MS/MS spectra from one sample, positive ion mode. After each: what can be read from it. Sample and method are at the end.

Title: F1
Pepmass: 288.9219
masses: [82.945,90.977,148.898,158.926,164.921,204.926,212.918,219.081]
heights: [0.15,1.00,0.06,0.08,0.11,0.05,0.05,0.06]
Likely inorganic or metal-containing ion. RT 0.2 min.

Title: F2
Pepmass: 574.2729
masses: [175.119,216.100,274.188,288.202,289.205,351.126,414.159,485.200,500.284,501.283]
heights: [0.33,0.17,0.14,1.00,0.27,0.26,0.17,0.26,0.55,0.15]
No annotation. RT 3.6 min.

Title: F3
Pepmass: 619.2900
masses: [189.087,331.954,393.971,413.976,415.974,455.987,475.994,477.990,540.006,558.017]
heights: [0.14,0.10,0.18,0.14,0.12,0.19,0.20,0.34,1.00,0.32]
Not annotated. RT 3.3 min.

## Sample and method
Species: Homo sapiens
Instrument: maXis
Study design: Human plasma from a cohort with HIV, AIDS and depression, plus healthy participants, was profiled to test a low-biomass untargeted metabolomics protocol. Groups are defined by health status, and extraction blanks are included.
Method: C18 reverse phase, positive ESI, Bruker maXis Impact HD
Material: blood plasma
Clinical group: depression
Extract: ethanol-water (9:1)
Dataset: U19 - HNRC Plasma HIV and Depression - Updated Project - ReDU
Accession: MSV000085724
